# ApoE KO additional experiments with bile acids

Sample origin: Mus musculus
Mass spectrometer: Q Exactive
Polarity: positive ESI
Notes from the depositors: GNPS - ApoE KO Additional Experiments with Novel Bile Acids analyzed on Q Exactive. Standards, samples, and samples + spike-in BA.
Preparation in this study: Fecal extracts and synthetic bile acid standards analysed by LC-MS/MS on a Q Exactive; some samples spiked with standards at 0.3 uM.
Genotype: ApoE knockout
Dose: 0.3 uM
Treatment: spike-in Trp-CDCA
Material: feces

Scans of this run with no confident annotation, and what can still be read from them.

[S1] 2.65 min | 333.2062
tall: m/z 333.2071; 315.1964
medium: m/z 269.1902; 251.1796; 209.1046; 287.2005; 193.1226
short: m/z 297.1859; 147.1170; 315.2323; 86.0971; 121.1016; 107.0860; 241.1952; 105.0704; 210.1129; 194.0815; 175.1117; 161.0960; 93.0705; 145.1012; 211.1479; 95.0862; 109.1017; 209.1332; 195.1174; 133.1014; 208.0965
Neutral losses: H2O to 315.1964, 2 H2O to 297.1859, CH2O2 to 287.2005, CH2O2 + H2O to 269.1902. By mass alone: 147.1170 C11H15+, 145.1012 C11H13+, 133.1014 C10H13+, 121.1016 C9H13+, 109.1017 C8H13+, 107.0860 C8H11+, 105.0704 C8H9+, 95.0862 C7H11+, 93.0705 C7H9+, 86.0971 C5H12N+. Formula: undetermined. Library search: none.

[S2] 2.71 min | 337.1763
tall: m/z 164.0707 [C9H10NO2+ (C8H15NO3 lost)]; 182.0813 [C9H12NO3+ (C8H13NO2 lost)]
medium: m/z 124.0759 [C7H10NO+]
short: m/z 136.0758 [C8H10NO+]
C17H25N2O5+; most likely C17H24N2O5 as [M+H]+. No structure assigned. This scan alone may not settle the call.

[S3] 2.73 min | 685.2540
tall: m/z 462.2026; 587.2875 [C33H39N4O6+ (H2O4S lost)]; 463.2108
medium: m/z 86.0970 [C5H12N+]; 70.0659 [C4H8N+]; 344.1770 [C22H22N3O+]; 360.2073 [C23H26N3O+]; 404.1964; 229.1548 [C11H21N2O3+]; 418.2140 [C25H28N3O3+]; 464.2213; 72.0815 [C4H10N+]; 390.1804; 560.1730; 346.1901 [C19H26N2O4+•]; 297.1247; 120.0811 [C8H10N+]; 180.1021 [C10H14NO2+]; 419.2227; 331.1675 [C21H21N3O+•]; 215.1391 [C10H19N2O3+]
short: m/z 403.1896; 243.1354; 561.1793 [C28H33O10S+ (C5H8N4 lost)]; 299.1399; 685.2541 [precursor]; 445.1995; 442.1437
Tentative composition C33H41N4O10S+.

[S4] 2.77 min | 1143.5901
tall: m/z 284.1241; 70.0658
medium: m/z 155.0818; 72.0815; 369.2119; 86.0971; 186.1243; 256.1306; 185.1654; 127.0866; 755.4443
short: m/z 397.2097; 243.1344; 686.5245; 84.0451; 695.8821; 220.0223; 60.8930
By mass alone: 155.0818 C7H11N2O2+, 127.0866 C6H11N2O+, 86.0971 C5H12N+, 84.0451 C4H6NO+, 72.0815 C4H10N+, 70.0658 C4H8N+. Formula: undetermined. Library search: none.

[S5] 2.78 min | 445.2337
tall: m/z 250.1440 [C14H20NO3+ (C10H13NO3 lost)]; 267.1705 [C14H23N2O3+ (C10H10O3 lost)]; 72.0815 [C4H10N+]; 137.0598 [C8H9O2+]
medium: m/z 445.2339 [precursor]; 179.0704 [C10H11O3+]
short: m/z 249.1600 [C14H21N2O2+ (C10H12O4 lost)]; 86.0971; 89.1079; 70.0659; 114.0918; 201.1236; 173.1281
[M+H]+ of C24H32N2O6; best candidate, uncertain: JBIR-94, COc1cc(CCC(=O)NCCCCNC(=O)CCc2ccc(O)c(OC)c2)ccc1O.
Structure candidates for C24H32N2O6 [M+H]+, most likely first: JBIR-94, COc1cc(CCC(=O)NCCCCNC(=O)CCc2ccc(O)c(OC)c2)ccc1O, p=70% | not listed, p=30%

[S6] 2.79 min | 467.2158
tall: m/z 467.2154 [precursor]
medium: m/z 126.0222; 324.2403
short: m/z 86.0971 [C5H12N+]; 282.2298; 70.0659 [C4H8N+]; 449.2558; 306.2304 [C18H30N2O2+•]; 120.0810 [C8H10N+]; 72.0815 [C4H10N+]; 161.1328 [C12H17+]; 342.2513; 95.0861 [C7H11+]; 147.1170 [C11H15+]; 81.0706 [C6H9+]; 121.1015 [C9H13+]; 296.2451; 119.0857 [C9H11+]; 145.1012 [C11H13+]; 159.1165 [C12H15+]; 107.0863 [C8H11+]; 109.1017 [C8H13+]; 300.2411; 133.1013 [C10H13+]; 105.0704 [C8H9+]; 200.1517; 215.1412 [C13H20NaO+]; 93.0705 [C7H9+]
[M+Na]+ of C24H32N2O6; best candidate, uncertain: JBIR-94, COc1cc(CCC(=O)NCCCCNC(=O)CCc2ccc(O)c(OC)c2)ccc1O. Another ion of the same compound would help confirm this.

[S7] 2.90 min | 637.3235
tall: m/z 166.0864 [C9H12NO2+]; 319.1654 [C17H23N2O4+]; 148.0758 [C9H10NO+]; 301.1548 [C17H21N2O3+]; 273.1598 [C16H21N2O2+]
medium: m/z 194.0813 [C10H12NO3+]; 291.1704 [C16H23N2O3+]
short: m/z 231.1494; 259.1448; 149.0837; 283.1444; 124.0760; 132.0808; 126.0920; 150.0913; 86.0971
Tentative composition C34H45N4O8+.

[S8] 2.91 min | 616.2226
tall: m/z 148.0040; 411.2509 [C24H36NaO4+]; 536.2661 [C26H43NNaO7S+ (SO3 lost)]; 393.2404
medium: m/z 465.2696; 518.2567 [C26H41NNaO6S+ (H2O4S lost)]; 463.2703; 338.2566; 86.0971 [C5H12N+]; 500.2454 [C25H40O8S+•]; 126.0221 [C2H8NO3S+]
short: m/z 320.2453 [C17H38NS2+]; 375.2296; 481.2817; 483.2817; 70.0659 [C4H8N+]; 128.0180; 482.2330; 72.0815 [C4H10N+]; 210.1361; 215.1394; 120.0812; 209.1331; 228.1478; 337.2536; 243.1330; 208.0642; 159.0917
C26H43NNaO10S2+; most likely C26H43NO10S2 as [M+Na]+. No structure assigned. This scan alone may not settle the call.

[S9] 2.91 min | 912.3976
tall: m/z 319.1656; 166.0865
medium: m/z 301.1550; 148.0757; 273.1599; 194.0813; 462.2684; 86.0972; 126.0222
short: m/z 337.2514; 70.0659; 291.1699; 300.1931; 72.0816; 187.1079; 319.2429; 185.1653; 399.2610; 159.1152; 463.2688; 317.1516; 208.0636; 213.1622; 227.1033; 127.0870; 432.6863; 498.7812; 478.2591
By mass alone: 86.0972 C5H12N+, 70.0659 C4H8N+. Formula: undetermined. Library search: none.

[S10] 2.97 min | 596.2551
tall: m/z 462.2675; 337.2527 [C24H33O+]; 126.0222 [C2H8NO3S+]
medium: m/z 319.2422 [C24H31+]; 209.1327 [C16H17+]; 227.1434 [C16H19O+]; 208.0641 [C7H14NO4S+]; 213.1639 [C16H21+]; 199.1482 [C15H19+]; 227.1788
short: m/z 159.1170 [C12H15+]; 480.2772; 185.1326 [C14H17+]; 241.1954 [C18H25+]; 107.0860 [C8H11+]; 211.1484 [C16H19+]; 157.1012 [C12H13+]; 145.1014 [C11H13+]; 225.1639 [C17H21+]; 133.1014 [C10H13+]; 183.1170 [C14H15+]; 229.1586 [C16H21O+]; 147.1170 [C11H15+]; 119.0857 [C9H11+]; 223.1483 [C17H19+]; 81.0705 [C6H9+]; 161.1327; 171.1168
Ion formula C26H46NO10S2+; adduct and structure open.

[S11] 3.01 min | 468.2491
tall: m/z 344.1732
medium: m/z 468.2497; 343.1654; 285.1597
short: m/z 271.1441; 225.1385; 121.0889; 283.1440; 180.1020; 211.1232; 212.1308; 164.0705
Formula candidates: C26H34N3O5+, score 0.61. The first would be C26H33N3O5 as [M+H]+. Under C26H34N3O5+: assigned ions: 343.1654 C19H23N2O4+, 285.1597 C17H21N2O2+. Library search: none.

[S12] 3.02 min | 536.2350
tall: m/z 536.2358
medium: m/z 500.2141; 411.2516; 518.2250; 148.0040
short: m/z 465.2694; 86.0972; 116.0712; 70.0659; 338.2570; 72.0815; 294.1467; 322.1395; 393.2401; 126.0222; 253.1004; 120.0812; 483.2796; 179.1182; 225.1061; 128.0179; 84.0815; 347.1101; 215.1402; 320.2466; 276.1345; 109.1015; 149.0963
Neutral losses: H2O to 518.2250, 2 H2O to 500.2141. By mass alone: 120.0812 C8H10N+, 116.0712 C5H10NO2+, 86.0972 C5H12N+, 84.0815 C5H10N+, 72.0815 C4H10N+, 70.0659 C4H8N+. Formula: undetermined. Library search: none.

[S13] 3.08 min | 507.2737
tall: m/z 507.2741 [precursor]; 126.0222 [C2H8NO3S+]; 382.2591 [C21H36NO5+ (C2H7NO3S lost)]; 85.0290 [C4H5O2+]; 221.1538 [C14H21O2+]
medium: m/z 60.0816 [C3H10N+]; 144.1020 [C7H14NO2+]; 203.1433 [C14H19O+]; 185.1327 [C14H17+]; 119.0859 [C9H11+]; 175.1483 [C13H19+]; 137.0962 [C9H13O+]; 93.0704 [C7H9+]; 381.2751 [C21H37N2O4+ (C2H6O4S lost)]; 346.1685 [C16H28NO5S+ (C7H15NO3 lost)]; 123.0807 [C8H11O+]
short: m/z 162.1126 [C7H16NO3+]; 121.1015 [C9H13+]; 95.0861 [C7H11+]; 107.0860 [C8H11+]; 111.0445 [C6H7O2+]; 67.0550 [C5H7+]; 161.1326 [C12H17+]; 81.0705 [C6H9+]; 97.0653 [C6H9O+]; 111.0809 [C7H11O+]; 117.0702 [C9H9+]; 143.0856 [C11H11+]
C23H43N2O8S+; most likely C23H42N2O8S as [M+H]+. No structure assigned.
Structure candidates for C23H42N2O8S [M+H]+, most likely first: C[N+](C)(C)CC(CC(=O)[O-])OC(=O)CCCCCCCC=CCCCC(=O)NCCS(=O)(=O)O (in silico), p=11% | not listed, p=89%

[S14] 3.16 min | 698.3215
tall: m/z 450.1696 [C21H28N3O6S+]
medium: m/z 283.1443; 301.1547; 325.1550; 180.1020 [C10H14NO2+]; 698.3221 [precursor]; 573.2385 [C28H37N4O7S+ (C7H11NO lost)]
short: m/z 284.1520; 225.1388; 408.1591 [C19H26N3O5S+]; 303.1703 [C17H23N2O3+]; 574.2464; 390.1488; 285.1595; 410.1747; 257.1654; 299.1396; 271.1442; 255.1493; 122.0968; 287.1059; 176.0708; 394.2124; 132.0813; 406.1383; 265.1344; 297.1588; 285.0928
C35H48N5O8S+; most likely C35H47N5O8S as [M+H]+. No structure assigned. Class: Tetrapyrroles and derivatives.

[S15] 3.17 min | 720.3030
tall: m/z 472.1516; 325.1548; 350.1841; 428.1620; 148.0040; 295.1416; 352.1998; 307.1422; 432.1571
medium: m/z 420.1568; 283.1444; 281.1647; 70.0659 [C4H8N+]; 301.1546; 180.1019 [C10H14NO2+]; 720.3041 [precursor]; 225.1385; 371.1834; 295.0725; 418.1410; 176.0706 [C10H10NO2+]; 265.1320 [C15H18N2NaO+]; 239.1545; 412.1305; 86.0970 [C5H12N+]; 430.1402; 372.1871; 347.1374
Tentative composition C35H47N5NaO8S+.
